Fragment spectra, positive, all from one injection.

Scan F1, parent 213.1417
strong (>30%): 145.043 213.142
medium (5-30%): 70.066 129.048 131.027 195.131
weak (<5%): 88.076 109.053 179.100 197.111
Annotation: Mass differences fit H2O to 195.131. Fragments with one fitting formula: 70.066 C4H8N+. It comes off at 214 s.

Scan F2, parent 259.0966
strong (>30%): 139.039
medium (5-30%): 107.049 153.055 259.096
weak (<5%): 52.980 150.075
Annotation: Ion C15H15O4+, likely [M+H]+ of C15H14O4; structure open. It comes off at 212 s.
Peak formulas, by exact mass: 107.049: C7H7O+; 139.039: C7H7O3+; 153.055: C8H9O3+; 259.096: precursor
Structure candidates for C15H14O4 [M+H]+, most likely first: Apigeniflavan, Oc1ccc(C2CCc3c(O)cc(O)cc3O2)cc1, p=13%; 5'-Hydroxyequol, Oc1ccc(C2COc3cc(O)cc(O)c3C2)cc1, p=11%; none of these, p=76%

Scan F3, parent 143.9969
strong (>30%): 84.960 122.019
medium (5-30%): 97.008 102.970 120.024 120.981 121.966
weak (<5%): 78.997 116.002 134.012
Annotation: Reads as inorganic or metal-containing ion. This scan alone may not settle the call. It comes off at 212 s.

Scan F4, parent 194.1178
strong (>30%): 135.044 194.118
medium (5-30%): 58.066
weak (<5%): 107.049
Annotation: Tentatively (4-carboxyphenyl)methyl-trimethylazanium, C[N+](C)(C)Cc1ccc(C(=O)O)cc1 (C11H16NO2, [M]+). It comes off at 185 s.
Peak formulas, by exact mass: 58.066: C3H8N+; 135.044: C8H7O2+; 194.118: precursor
Structure candidates for C11H16NO2 [M]+, most likely first: (4-carboxyphenyl)methyl-trimethylazanium, C[N+](C)(C)Cc1ccc(C(=O)O)cc1, p=58%; (3-carboxyphenyl)methyl-trimethylazanium, C[N+](C)(C)Cc1cccc(C(=O)O)c1, p=6%; none of these, p=36%

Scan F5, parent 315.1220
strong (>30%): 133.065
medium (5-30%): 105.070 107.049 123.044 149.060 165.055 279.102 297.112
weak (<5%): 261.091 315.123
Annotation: [M+H]+ of C18H18O5; a weak lead is 6-Hydroxyenterolactone, O=C1OCC(Cc2cccc(O)c2)C1Cc1cc(O)ccc1O or something close to it. It comes off at 217 s.
Peak formulas, by exact mass: 105.070: C8H9+; 107.049: C7H7O+; 123.044: C7H7O2+; 133.065: C9H9O+; 149.060: C9H9O2+; 165.055: C9H9O3+; 279.102: C18H15O3+; 297.112: C18H17O4+; 315.123: precursor
Structure candidates for C18H18O5 [M+H]+, most likely first: 5-Hydroxyenterolactone, O=C1OCC(Cc2cccc(O)c2)C1Cc1cc(O)cc(O)c1, p=26%; 4'-Hydroxyenterolactone, O=C1OCC(Cc2ccc(O)c(O)c2)C1Cc1cccc(O)c1, p=10%; 4-Hydroxyenterolactone, O=C1OCC(Cc2cccc(O)c2)C1Cc1ccc(O)c(O)c1, p=8%; 6'-Hydroxyenterolactone, O=C1OCC(Cc2cc(O)ccc2O)C1Cc1cccc(O)c1, p=4%; 6-Hydroxyenterolactone, O=C1OCC(Cc2cccc(O)c2)C1Cc1cc(O)ccc1O, p=4%; none of these, p=48%

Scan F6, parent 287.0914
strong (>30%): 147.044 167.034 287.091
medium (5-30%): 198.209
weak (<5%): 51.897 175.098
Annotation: [M+H]+ of C16H14O5; probably Sakuranetin, COc1cc(O)c2c(c1)OC(c1ccc(O)cc1)CC2=O or a near isomer. It comes off at 199 s.
Peak formulas, by exact mass: 147.044: C9H7O2+; 167.034: C8H7O4+; 287.091: precursor
Structure candidates for C16H14O5 [M+H]+, most likely first: Sakuranetin, COc1cc(O)c2c(c1)OC(c1ccc(O)cc1)CC2=O, p=38%; Helichrysetin, COc1cc(O)cc(O)c1C(=O)C=Cc1ccc(O)cc1, p=11%; COc1cc(O)cc2c1C(=O)CC(c1ccc(O)cc1)O2, p=6%; COc1cc(O)cc2c1OC(c1ccc(O)cc1)CC2=O, p=6%; 7,2'-dihydroxy-5-methoxyflavanone, COc1cc(O)cc2c1C(=O)CC(c1ccccc1O)O2, p=5%; none of these, p=34%

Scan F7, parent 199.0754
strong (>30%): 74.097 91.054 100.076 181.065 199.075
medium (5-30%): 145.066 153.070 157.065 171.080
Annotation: Best ion formula, uncertain: C13H11O2+. It comes off at 189 s.
Peak formulas, by exact mass: 91.054: C7H7+; 153.070: C12H9+; 157.065: C11H9O+; 171.080: C12H11O+; 181.065: C13H9O+; 199.075: precursor
Structure candidates for C13H10O2 [M+H]+, most likely first: 2-benzylcyclohexa-2,5-diene-1,4-dione, O=C1C=CC(=O)C(Cc2ccccc2)=C1, p=9%; Xanthydrol, OC1c2ccccc2Oc2ccccc21, p=8%; O=C1C=CC(=O)C2=C1C1C=CC2C12CC2, p=4%; none of these, p=79%

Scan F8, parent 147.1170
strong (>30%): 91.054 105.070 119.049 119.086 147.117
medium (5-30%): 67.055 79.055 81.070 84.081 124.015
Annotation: Mass differences fit C2H4 to 119.086, C3H6 to 105.070, C4H8 to 91.054, C5H8 to 79.055. Fragments with one fitting formula: 119.086 C9H11+, 105.070 C8H9+, 91.054 C7H7+, 81.070 C6H9+, 79.055 C6H7+, 67.055 C5H7+. Possible markers: 91.054 (benzyl or tropylium). It comes off at 201 s.

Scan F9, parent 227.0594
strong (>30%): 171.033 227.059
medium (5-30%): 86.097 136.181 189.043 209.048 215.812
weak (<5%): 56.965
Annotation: Reads as metal adduct ion. This scan alone may not settle the call. It comes off at 196 s.

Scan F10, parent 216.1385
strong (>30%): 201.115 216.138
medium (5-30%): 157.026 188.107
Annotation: Ion C14H18NO+, likely [M+H]+ of C14H17NO; structure open. It comes off at 188 s.
Peak formulas, by exact mass: 188.107: C12H14NO+; 201.115: C13H15NO+•; 216.138: precursor

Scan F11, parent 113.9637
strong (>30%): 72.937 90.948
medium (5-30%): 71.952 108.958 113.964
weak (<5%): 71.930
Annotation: Likely iron adduct ion: FeC2H4NO+. It comes off at 220 s.

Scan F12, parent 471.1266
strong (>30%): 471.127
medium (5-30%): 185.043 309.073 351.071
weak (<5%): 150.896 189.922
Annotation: [M+Na]+ of C22H24O10; a weak lead is Sakuranin, COc1cc2c(c(OC3OC(CO)C(O)C(O)C3O)c1)C(=O)CC(c1ccc(O)cc1)O2 or something close to it. It comes off at 200 s.
Peak formulas, by exact mass: 185.043: C6H10NaO5+; 309.073: C16H14NaO5+; 351.071: C16H15O9+; 471.127: precursor
Structure candidates for C22H24O10 [M+Na]+, most likely first: Sakuranin, COc1cc2c(c(OC3OC(CO)C(O)C(O)C3O)c1)C(=O)CC(c1ccc(O)cc1)O2, p=54%; COc1cc(OC2OC(CO)C(O)C(O)C2O)cc(O)c1C(=O)C=Cc1ccc(O)cc1, p=4%; Puddumin A, COc1cc(OC2OC(CO)C(O)C(O)C2O)cc2c1C(=O)CC(c1ccc(O)cc1)O2, p=4%; COc1cc(O)c(C(=O)C=Cc2ccc(O)cc2)c(OC2OC(CO)C(O)C(O)C2O)c1, p=4%; none of these, p=34%

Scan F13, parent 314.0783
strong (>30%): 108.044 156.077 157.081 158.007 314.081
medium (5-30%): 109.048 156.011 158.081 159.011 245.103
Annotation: Fragments with one fitting formula: 158.081 C7H12NO3+, 108.044 C6H6NO+. It comes off at 219 s.

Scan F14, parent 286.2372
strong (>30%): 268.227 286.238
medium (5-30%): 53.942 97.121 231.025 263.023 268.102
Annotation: Best ion formula, uncertain: C16H32NO3+. It comes off at 204 s.

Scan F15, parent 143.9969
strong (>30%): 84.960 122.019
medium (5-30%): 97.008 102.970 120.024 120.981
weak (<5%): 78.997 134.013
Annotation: Reads as inorganic or metal-containing ion. This scan alone may not settle the call. It comes off at 182 s.

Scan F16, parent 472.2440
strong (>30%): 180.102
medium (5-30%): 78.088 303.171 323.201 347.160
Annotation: Best ion formula, uncertain: C25H34N3O6+. It comes off at 226 s.
Peak formulas, by exact mass: 180.102: C10H14NO2+; 303.171: C17H23N2O3+; 323.201: C22H27O2+; 347.160: C18H23N2O5+

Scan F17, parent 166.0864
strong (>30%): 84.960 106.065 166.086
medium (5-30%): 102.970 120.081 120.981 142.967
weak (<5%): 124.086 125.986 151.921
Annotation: Ion formula C9H12NO2+; adduct and structure open. It comes off at 211 s.

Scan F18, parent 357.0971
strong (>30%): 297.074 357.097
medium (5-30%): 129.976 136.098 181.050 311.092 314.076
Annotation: Ion formula C19H17O7+; adduct and structure open. This scan alone may not settle the call. It comes off at 202 s.

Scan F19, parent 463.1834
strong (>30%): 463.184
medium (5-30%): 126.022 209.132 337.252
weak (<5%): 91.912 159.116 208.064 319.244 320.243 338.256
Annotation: [M+Na]+ of C24H28N2O6; probably Diferuloyl putrescine, COc1cc(C=CC(=O)NCCCCNC(=O)C=Cc2ccc(O)c(OC)c2)ccc1O or a near isomer. This ion alone may not settle the call. It comes off at 225 s.
Peak formulas, by exact mass: 159.116: C12H15+; 208.064: C13H8N2O+•; 209.132: C16H17+; 463.184: precursor

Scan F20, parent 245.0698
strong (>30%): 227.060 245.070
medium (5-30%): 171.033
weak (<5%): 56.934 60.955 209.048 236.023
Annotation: Reads as metal adduct ion. It comes off at 195 s.

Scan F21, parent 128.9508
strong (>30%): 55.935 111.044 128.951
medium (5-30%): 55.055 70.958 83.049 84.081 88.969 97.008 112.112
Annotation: Likely iron adduct ion: FeC2H3NO2+. It comes off at 190 s.

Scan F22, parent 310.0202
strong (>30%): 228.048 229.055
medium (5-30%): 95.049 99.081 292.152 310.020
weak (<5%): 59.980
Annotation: Best ion formula, uncertain: C13H12NO4S2+. It comes off at 187 s.
Peak formulas, by exact mass: 95.049: C6H7O+; 228.048: C13H10NOS+; 229.055: C13H11NOS+•; 310.020: precursor

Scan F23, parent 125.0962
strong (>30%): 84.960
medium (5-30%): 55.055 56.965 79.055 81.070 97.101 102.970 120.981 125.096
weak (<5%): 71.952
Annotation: Ion C8H13O+, likely [M+H]+ of C8H12O; structure open. Much of the strong signal is not assigned to this ion. It comes off at 195 s.

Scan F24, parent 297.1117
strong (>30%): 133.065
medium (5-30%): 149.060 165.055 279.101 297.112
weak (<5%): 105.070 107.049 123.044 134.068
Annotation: Ion formula C18H17O4+; adduct and structure open. It comes off at 216 s.
Peak formulas, by exact mass: 107.049: C7H7O+; 123.044: C7H7O2+; 133.065: C9H9O+; 149.060: C9H9O2+; 165.055: C9H9O3+; 279.101: C18H15O3+; 297.112: precursor
Structure candidates for C18H18O5 [M+H-H2O]+, most likely first: 4-Hydroxyenterolactone, O=C1OCC(Cc2cccc(O)c2)C1Cc1ccc(O)c(O)c1, p=24%; 5-Hydroxyenterolactone, O=C1OCC(Cc2cccc(O)c2)C1Cc1cc(O)cc(O)c1, p=20%; 6-Hydroxyenterolactone, O=C1OCC(Cc2cccc(O)c2)C1Cc1cc(O)ccc1O, p=9%; 2-Hydroxyenterolactone, O=C1OCC(Cc2cccc(O)c2)C1Cc1cccc(O)c1O, p=4%; none of these, p=43%

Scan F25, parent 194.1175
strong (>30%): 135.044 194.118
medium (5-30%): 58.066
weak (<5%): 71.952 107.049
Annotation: Tentatively (4-carboxyphenyl)methyl-trimethylazanium, C[N+](C)(C)Cc1ccc(C(=O)O)cc1 (C11H16NO2, [M]+). It comes off at 216 s.
Peak formulas, by exact mass: 58.066: C3H8N+; 107.049: C7H7O+; 135.044: C8H7O2+; 194.118: precursor
Structure candidates for C11H16NO2 [M]+, most likely first: (4-carboxyphenyl)methyl-trimethylazanium, C[N+](C)(C)Cc1ccc(C(=O)O)cc1, p=58%; (3-carboxyphenyl)methyl-trimethylazanium, C[N+](C)(C)Cc1cccc(C(=O)O)c1, p=6%; none of these, p=36%

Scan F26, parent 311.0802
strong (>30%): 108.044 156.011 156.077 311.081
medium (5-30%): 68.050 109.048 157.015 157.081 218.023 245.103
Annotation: [M+H]+ of C12H14N4O4S, probably Sulfadimethoxine, COc1cc(NS(=O)(=O)c2ccc(N)cc2)nc(OC)n1. It comes off at 218 s.
Peak formulas, by exact mass: 68.050: C4H6N+; 108.044: C6H6NO+; 156.011: C6H6NO2S+ from *S(=O)(=O)c1ccc(N)cc1; 156.077: C6H10N3O2+ from *Nc1cc(OC)nc(OC)n1; 218.023: C6H8N3O4S+ from *S(=O)(=O)Nc1cc(OC)nc(OC)n1; 245.103: C12H13N4O2+; 311.081: precursor
Structure candidates for C12H14N4O4S [M+H]+, most likely first: Sulfadimethoxine, COc1cc(NS(=O)(=O)c2ccc(N)cc2)nc(OC)n1, p=79%; sulphamoprine, COc1cc(OC)nc(NS(=O)(=O)c2ccc(N)cc2)n1, p=9%; Sulfadoxine, COc1ncnc(NS(=O)(=O)c2ccc(N)cc2)c1OC, p=5%; none of these, p=7%

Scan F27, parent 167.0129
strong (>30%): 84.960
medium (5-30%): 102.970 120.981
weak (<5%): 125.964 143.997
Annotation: Reads as inorganic or metal-containing ion. It comes off at 208 s.

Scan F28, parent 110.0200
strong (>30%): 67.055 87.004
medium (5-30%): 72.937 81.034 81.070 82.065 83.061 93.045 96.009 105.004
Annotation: Likely magnesium adduct ion: MgC2H4N3O+. This scan alone may not settle the call. It comes off at 215 s.

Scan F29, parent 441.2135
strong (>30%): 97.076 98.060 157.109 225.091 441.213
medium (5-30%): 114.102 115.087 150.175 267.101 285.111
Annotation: Ion C23H29N4O5+, likely [M+H]+ of C23H28N4O5; structure open. It comes off at 183 s.
Peak formulas, by exact mass: 97.076: C5H9N2+; 98.060: C5H8NO+; 114.102: C5H12N3+; 115.087: C5H11N2O+; 157.109: C6H13N4O+; 225.091: C15H13O2+; 267.101: C17H15O3+; 441.213: precursor
Structure candidates for C23H28N4O5 [M+H]+, most likely first: N=C(N)NCCCCNC(=O)C1c2cc(CCC(=O)O)ccc2OC1c1ccc(O)cc1 (in silico), p=13%; N=C(N)NCCCCNC(=O)C1C(c2ccc(O)cc2)C(C(=O)O)C1c1ccc(O)cc1 (in silico), p=3%; none of these, p=84%

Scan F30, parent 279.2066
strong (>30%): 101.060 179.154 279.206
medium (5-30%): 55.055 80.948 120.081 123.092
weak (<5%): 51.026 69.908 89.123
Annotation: Best ion formula, uncertain: C16H27N2O2+. It comes off at 198 s.
Peak formulas, by exact mass: 55.055: C4H7+; 101.060: C5H9O2+; 120.081: C8H10N+; 123.092: C7H11N2+; 179.154: C11H19N2+; 279.206: precursor

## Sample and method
Sample origin: Mus musculus
Mass spectrometer: Q Exactive
Latitude and longitude as deposited: 40.10 N, 107.25 W
Strain: C57BL/6N
Time: day -1
Setting: normal light:dark cycle
Material: feces
Method: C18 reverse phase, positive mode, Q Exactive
Treatment: vehicle (borate-buffered saline)
Social defeat: SD
Data set: ONR Primary - Stool
